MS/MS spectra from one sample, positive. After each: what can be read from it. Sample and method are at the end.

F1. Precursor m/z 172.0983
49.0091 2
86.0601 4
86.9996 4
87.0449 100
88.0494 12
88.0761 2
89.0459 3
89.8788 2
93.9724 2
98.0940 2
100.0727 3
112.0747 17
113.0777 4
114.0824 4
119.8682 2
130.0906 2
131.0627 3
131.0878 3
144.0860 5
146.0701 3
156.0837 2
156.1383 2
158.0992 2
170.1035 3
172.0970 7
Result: The ion is C8H14NO3+. This scan alone may not settle the call. Confidence 0.96. It comes off at 1.8 min.

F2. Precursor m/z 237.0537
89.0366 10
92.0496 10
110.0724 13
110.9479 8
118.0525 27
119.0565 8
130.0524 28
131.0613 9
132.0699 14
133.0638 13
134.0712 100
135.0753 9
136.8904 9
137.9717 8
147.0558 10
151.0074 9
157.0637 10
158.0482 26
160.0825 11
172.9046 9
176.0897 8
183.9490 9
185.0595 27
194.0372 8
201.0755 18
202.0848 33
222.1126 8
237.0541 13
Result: Neutral losses: HCl to 201.0755. Fragment formulas: 201.0755 C10H9N4O+, 134.0712 C7H8N3+. Ion formula probably C10H10ClN4O+. Confidence 0.54. It comes off at 2.5 min.

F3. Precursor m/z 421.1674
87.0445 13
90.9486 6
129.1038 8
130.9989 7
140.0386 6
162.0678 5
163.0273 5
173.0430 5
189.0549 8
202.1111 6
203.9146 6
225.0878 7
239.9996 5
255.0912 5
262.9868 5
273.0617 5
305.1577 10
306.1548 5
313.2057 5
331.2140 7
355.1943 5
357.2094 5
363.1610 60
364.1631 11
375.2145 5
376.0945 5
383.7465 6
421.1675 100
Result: Small ions: 87.0445 C4H7O2+. Formula: undetermined. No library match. It comes off at 3.0 min.

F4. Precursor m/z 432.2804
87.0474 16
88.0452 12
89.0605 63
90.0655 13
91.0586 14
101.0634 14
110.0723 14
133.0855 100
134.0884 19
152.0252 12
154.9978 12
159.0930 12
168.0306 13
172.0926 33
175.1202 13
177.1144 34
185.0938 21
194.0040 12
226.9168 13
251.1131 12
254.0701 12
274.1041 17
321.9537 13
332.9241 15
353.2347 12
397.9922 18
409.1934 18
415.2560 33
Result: Neutral losses: NH3 to 415.2560. The ion is C18H42NO10+. This scan alone may not settle the call. It comes off at 3.1 min.

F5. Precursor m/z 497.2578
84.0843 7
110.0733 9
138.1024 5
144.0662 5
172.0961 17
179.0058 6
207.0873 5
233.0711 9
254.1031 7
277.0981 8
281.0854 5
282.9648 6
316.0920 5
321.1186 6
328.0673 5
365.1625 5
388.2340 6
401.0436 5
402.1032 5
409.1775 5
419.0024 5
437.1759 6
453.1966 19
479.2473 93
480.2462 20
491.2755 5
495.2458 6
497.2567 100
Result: Neutral losses: H2O to 479.2473. Ion formula probably C23H37N4O8+. This ion alone may not settle the call. Confidence 0.62. It comes off at 3.1 min.

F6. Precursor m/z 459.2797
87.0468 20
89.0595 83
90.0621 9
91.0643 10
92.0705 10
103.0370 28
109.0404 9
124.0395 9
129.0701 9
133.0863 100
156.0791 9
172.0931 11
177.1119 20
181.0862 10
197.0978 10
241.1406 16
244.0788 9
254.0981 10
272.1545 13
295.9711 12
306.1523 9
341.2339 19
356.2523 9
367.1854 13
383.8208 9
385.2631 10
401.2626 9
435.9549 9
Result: Fragment formulas: 177.1119 C8H17O4+, 133.0863 C6H13O3+, 89.0595 C4H9O2+. [M+H]+ of C20H42O11, probably decaethylene glycol, OCCOCCOCCOCCOCCOCCOCCOCCOCCOCCO. Confidence 0.83. It comes off at 3.2 min.
Possible structures for C20H42O11 [M+H]+ (probability): 83% decaethylene glycol, OCCOCCOCCOCCOCCOCCOCCOCCOCCOCCO | 17% not listed

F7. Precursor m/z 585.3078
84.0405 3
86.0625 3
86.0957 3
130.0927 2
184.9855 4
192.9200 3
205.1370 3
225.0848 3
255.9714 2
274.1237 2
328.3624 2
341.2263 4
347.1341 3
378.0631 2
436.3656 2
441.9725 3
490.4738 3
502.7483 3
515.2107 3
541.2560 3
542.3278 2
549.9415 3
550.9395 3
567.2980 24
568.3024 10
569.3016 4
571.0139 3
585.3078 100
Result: Neutral losses: H2O to 567.2980. Small ions: 86.0957 C5H12N+. Formula: undetermined. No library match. It comes off at 3.3 min.

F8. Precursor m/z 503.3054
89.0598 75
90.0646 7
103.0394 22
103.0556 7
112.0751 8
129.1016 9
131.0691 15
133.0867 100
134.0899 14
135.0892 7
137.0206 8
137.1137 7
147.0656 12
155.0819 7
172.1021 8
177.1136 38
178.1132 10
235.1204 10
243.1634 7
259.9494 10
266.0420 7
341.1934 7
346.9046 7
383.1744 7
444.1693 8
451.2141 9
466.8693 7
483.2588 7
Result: Assigned ions: 177.1136 C8H17O4+, 147.0656 C6H11O4+, 133.0867 C6H13O3+, 131.0691 C6H11O3+, 103.0394 C4H7O3+, 89.0598 C4H9O2+. [M+H]+ of C22H46O12, probably undecaethylene glycol, OCCOCCOCCOCCOCCOCCOCCOCCOCCOCCOCCO. Class: Organooxygen compounds. Confidence 0.85. It comes off at 3.3 min.
Possible structures for C22H46O12 [M+H]+ (probability): 85% undecaethylene glycol, OCCOCCOCCOCCOCCOCCOCCOCCOCCOCCOCCO | 15% not listed

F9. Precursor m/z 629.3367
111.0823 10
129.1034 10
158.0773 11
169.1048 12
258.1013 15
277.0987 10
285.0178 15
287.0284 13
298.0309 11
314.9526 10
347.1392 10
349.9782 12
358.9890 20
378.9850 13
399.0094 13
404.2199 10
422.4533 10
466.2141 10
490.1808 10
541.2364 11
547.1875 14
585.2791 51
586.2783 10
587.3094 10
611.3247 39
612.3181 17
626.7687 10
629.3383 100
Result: Neutral losses: H2O to 611.3247. Small ions: 111.0823 C7H11O+. Formula: undetermined. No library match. It comes off at 3.4 min.

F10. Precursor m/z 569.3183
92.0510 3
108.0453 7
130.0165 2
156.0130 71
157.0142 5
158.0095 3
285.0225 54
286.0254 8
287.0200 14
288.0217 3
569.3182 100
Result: Ion formula probably C24H50NaO13+. This ion alone may not settle the call. It comes off at 3.4 min.

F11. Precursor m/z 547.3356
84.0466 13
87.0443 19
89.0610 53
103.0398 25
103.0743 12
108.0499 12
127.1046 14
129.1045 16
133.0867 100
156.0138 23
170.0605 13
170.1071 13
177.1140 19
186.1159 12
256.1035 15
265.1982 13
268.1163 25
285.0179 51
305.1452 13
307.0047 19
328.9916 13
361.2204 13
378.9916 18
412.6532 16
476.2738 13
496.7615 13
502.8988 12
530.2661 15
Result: Main product ions: 177.1140 C8H17O4+, 133.0867 C6H13O3+, 103.0743 C5H11O2+, 103.0398 C4H7O3+, 89.0610 C4H9O2+, 87.0443 C4H7O2+. [M+H]+ of C24H50O13, probably dodecaethylene glycol, OCCOCCOCCOCCOCCOCCOCCOCCOCCOCCOCCOCCO. Much of the strong signal is not assigned to this ion. It comes off at 3.4 min.

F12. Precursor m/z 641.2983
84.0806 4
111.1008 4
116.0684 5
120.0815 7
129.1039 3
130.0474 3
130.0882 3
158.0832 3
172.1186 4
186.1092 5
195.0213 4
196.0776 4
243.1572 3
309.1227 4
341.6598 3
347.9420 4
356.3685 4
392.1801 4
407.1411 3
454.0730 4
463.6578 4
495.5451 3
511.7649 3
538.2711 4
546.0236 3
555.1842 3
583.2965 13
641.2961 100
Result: Ion formula probably C34H42N4NaO7+. This ion alone may not settle the call. Confidence 0.51. It comes off at 3.5 min.

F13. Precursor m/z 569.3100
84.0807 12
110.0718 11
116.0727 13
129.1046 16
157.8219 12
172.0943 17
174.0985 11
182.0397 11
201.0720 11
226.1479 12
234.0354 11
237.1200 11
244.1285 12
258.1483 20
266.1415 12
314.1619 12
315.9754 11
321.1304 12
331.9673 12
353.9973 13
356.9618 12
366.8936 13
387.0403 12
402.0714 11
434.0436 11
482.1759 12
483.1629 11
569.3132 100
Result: Ion formula probably C29H41N6O6+. This ion alone may not settle the call. Confidence 0.61. It comes off at 3.7 min.

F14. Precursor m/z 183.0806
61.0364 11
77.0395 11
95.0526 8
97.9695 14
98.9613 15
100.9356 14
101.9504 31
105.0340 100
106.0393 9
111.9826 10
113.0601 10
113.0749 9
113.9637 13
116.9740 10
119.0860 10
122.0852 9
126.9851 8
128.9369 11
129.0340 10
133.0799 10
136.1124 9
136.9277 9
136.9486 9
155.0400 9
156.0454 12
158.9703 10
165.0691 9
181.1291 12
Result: Neutral losses: C6H6 to 105.0340. Fragments: 105.0340 C7H5O+, 77.0395 C6H5+. Tentatively Benzophenone, O=C(c1ccccc1)c1ccccc1 (C13H10O, [M+H]+). Much of the strong signal is not assigned to this ion. It comes off at 5.8 min.

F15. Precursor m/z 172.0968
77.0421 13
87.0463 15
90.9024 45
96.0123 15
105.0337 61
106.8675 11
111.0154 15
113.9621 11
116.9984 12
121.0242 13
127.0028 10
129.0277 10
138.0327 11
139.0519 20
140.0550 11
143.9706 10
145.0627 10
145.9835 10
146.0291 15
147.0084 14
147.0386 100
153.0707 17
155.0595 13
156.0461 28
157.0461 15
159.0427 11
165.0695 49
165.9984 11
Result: Ion formula probably C8H14NO3+. Much of the strong signal is not assigned to this ion. It comes off at 5.8 min.

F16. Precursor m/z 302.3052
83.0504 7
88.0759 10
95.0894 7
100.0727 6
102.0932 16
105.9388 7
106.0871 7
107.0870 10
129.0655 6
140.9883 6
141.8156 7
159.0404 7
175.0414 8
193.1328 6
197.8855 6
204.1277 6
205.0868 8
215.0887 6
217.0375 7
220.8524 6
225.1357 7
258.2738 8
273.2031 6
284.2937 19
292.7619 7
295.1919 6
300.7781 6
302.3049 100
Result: Neutral losses: H2O to 284.2937. Ion formula probably C18H40NO2+. It comes off at 5.9 min.

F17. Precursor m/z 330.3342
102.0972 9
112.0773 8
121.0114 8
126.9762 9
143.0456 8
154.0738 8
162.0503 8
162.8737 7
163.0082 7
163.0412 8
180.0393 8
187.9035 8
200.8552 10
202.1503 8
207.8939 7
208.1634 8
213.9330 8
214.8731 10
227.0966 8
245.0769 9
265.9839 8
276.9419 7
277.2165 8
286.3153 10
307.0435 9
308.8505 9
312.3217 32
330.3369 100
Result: Neutral losses: H2O to 312.3217. Ion formula probably C20H44NO2+. This scan alone may not settle the call. It comes off at 6.5 min.

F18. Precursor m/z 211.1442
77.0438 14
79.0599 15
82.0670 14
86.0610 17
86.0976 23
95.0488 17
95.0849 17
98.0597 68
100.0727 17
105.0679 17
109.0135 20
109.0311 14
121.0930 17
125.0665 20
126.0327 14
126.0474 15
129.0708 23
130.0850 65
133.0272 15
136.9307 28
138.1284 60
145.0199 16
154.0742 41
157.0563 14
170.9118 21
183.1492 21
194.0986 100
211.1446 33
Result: Neutral losses: CO to 183.1492. Ion formula probably C11H19N2O2+. Much of the strong signal is not assigned to this ion. It comes off at 6.7 min.

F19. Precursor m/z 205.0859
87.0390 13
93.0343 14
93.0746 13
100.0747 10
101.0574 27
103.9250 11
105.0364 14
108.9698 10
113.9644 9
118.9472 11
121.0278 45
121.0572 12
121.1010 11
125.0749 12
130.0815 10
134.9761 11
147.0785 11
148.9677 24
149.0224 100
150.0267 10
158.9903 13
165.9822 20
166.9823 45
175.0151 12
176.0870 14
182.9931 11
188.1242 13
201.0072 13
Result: Neutral losses: C4H8 to 149.0224. Fragments: 149.0224 C8H5O3+, 121.0278 C7H5O2+. Ion formula probably C12H13O3+. Much of the strong signal is not assigned to this ion. It comes off at 7.2 min.

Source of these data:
Instrument: maXis
Run type: blank
Title: Cave Bacteria Metabolic Profiling
Accession: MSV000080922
